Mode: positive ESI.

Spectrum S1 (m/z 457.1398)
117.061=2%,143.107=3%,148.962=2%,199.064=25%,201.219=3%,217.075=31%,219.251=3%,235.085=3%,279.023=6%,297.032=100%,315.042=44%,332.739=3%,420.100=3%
Tentative formulas, best first: C21H26N2NaO6S+ (81% of fragment height). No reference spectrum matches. tR 0.9 min.

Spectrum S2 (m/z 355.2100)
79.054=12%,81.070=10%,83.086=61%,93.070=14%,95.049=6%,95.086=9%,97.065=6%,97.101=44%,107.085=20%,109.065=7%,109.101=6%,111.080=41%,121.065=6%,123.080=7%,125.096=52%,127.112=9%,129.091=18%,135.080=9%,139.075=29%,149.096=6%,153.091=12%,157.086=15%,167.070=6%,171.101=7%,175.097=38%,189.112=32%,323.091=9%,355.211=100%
Best ion formula, uncertain: C19H31O6+. tR 3.9 min.
Fragment ions: 355.211 C19H31O6+ precursor; 189.112 C9H17O4+; 175.097 C8H15O4+; 171.101 C9H15O3+; 167.070 C9H11O3+; 157.086 C8H13O3+; 153.091 C9H13O2+; 149.096 C10H13O+; 139.075 C8H11O2+; 129.091 C7H13O2+; 127.112 C8H15O+; 125.096 C8H13O+; 121.065 C8H9O+; 111.080 C7H11O+; 109.101 C8H13+; 109.065 C7H9O+; 107.085 C8H11+; 97.101 C7H13+; 97.065 C6H9O+; 95.086 C7H11+; 95.049 C6H7O+; 93.070 C7H9+; 83.086 C6H11+; 81.070 C6H9+; 79.054 C6H7+

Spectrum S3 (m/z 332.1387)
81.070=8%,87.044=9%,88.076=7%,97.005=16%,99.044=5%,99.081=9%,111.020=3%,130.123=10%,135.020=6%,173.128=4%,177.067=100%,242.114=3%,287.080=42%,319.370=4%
Neutral losses: C2H7N to 287.080. Small ions: 130.123 C7H16NO+, 99.081 C6H11O+, 88.076 C4H10NO+, 87.044 C4H7O2+, 81.070 C6H9+. Tentative formulas, best first: C11H28NO6P2+ (88% of fragment height). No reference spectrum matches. tR 2.1 min.

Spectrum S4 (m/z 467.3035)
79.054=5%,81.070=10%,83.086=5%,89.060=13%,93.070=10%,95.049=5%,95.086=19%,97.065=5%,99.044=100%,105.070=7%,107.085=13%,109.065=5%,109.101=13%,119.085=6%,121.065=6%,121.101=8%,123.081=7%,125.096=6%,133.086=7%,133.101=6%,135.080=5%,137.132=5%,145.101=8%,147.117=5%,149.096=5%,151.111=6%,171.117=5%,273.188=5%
Small ions: 149.096 C10H13O+, 145.101 C11H13+, 137.132 C10H17+, 133.101 C10H13+, 133.086 C6H13O3+, 125.096 C8H13O+, 121.101 C9H13+, 121.065 C8H9O+, 119.085 C9H11+, 109.101 C8H13+, 109.065 C7H9O+, 107.085 C8H11+, 105.070 C8H9+, 99.044 C5H7O2+, 97.065 C6H9O+, 95.086 C7H11+, 93.070 C7H9+, 89.060 C4H9O2+, 83.086 C6H11+, 81.070 C6H9+, 79.054 C6H7+. Tentative formulas, best first: C23H47O7S+ (100% of fragment height). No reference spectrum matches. tR 5.7 min.

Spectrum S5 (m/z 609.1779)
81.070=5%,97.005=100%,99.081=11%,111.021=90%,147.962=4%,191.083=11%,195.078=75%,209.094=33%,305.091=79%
Possibly a dimer of the ion at 305.091. Small ions: 99.081 C6H11O+, 81.070 C6H9+. No formula scored well. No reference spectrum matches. tR 1.0 min.

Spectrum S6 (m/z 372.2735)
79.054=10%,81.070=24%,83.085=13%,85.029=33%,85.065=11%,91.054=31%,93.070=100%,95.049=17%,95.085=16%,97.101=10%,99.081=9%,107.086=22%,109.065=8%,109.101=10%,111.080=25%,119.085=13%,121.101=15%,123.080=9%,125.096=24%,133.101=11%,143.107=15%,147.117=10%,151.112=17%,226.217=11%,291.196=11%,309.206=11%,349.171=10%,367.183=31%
Likely formula C20H34O5 ([M+NH4]+, ion C20H38NO5+). tR 5.7 min.
Fragment ions: 309.206 C18H29O4+; 291.196 C18H27O3+; 226.217 C14H28NO+; 151.112 C10H15O+; 147.117 C11H15+; 143.107 C8H15O2+; 133.101 C10H13+; 125.096 C8H13O+; 121.101 C9H13+; 119.085 C9H11+; 111.080 C7H11O+; 109.101 C8H13+; 109.065 C7H9O+; 107.086 C8H11+; 99.081 C6H11O+; 97.101 C7H13+; 95.085 C7H11+; 95.049 C6H7O+; 93.070 C7H9+; 91.054 C7H7+; 85.065 C5H9O+; 85.029 C4H5O2+; 83.085 C6H11+; 81.070 C6H9+; 79.054 C6H7+

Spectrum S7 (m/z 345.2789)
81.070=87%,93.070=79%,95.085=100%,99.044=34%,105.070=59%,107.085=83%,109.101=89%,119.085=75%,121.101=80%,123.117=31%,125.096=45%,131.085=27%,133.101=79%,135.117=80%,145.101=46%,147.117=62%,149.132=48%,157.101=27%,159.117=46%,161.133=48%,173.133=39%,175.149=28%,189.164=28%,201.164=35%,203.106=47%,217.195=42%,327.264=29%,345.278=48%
Tentatively the lipid FA 22:4;O methyl ester (C23H38O3, [M+H-H2O]+). tR 5.3 min.
Fragment ions: 345.278 C23H37O2+ precursor; 217.195 C16H25+; 203.106 C13H15O2+; 201.164 C15H21+; 189.164 C14H21+; 175.149 C13H19+; 173.133 C13H17+; 161.133 C12H17+; 159.117 C12H15+; 157.101 C12H13+; 149.132 C11H17+; 147.117 C11H15+; 145.101 C11H13+; 135.117 C10H15+; 133.101 C10H13+; 131.085 C10H11+; 125.096 C8H13O+; 123.117 C9H15+; 121.101 C9H13+; 119.085 C9H11+; 109.101 C8H13+; 107.085 C8H11+; 105.070 C8H9+; 99.044 C5H7O2+; 95.085 C7H11+; 93.070 C7H9+; 81.070 C6H9+

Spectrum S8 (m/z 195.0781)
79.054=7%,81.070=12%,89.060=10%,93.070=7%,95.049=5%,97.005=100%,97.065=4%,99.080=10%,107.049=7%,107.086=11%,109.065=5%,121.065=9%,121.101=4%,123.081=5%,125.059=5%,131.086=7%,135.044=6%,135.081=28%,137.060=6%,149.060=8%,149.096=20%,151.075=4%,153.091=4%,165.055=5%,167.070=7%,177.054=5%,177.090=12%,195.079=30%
Small ions: 131.086 C10H11+, 121.065 C8H9O+, 109.065 C7H9O+, 107.086 C8H11+, 107.049 C7H7O+, 99.080 C6H11O+, 95.049 C6H7O+, 93.070 C7H9+, 89.060 C4H9O2+, 81.070 C6H9+, 79.054 C6H7+. Tentative formulas, best first: C7H16O4P+ (48% of fragment height). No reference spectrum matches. tR 1.0 min.

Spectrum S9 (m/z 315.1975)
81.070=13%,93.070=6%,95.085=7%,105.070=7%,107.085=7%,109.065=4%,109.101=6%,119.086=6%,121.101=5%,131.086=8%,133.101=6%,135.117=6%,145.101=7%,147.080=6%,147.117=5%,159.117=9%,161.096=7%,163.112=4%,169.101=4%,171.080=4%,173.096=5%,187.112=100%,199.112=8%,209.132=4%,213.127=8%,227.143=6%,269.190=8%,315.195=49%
Small ions: 135.117 C10H15+, 121.101 C9H13+, 119.086 C9H11+, 109.101 C8H13+, 107.085 C8H11+, 105.070 C8H9+, 95.085 C7H11+, 93.070 C7H9+, 81.070 C6H9+. No formula scored well. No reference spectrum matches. tR 5.7 min.

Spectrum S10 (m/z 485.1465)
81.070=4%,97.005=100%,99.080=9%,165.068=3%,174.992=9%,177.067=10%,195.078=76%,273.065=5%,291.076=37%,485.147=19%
Small ions: 99.080 C6H11O+. Tentative formulas, best first: C21H32ClNaO7P+ (100% of fragment height). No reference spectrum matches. tR 2.1 min.

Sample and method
Source given for the study: Homo sapiens
Mass spectrometer: Q Exactive
Study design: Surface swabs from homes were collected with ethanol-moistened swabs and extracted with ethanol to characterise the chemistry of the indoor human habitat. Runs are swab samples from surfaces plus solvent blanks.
Extract: ethanol
Setting: house
Material: surface swab
Title: Homechem LCMS data
Repository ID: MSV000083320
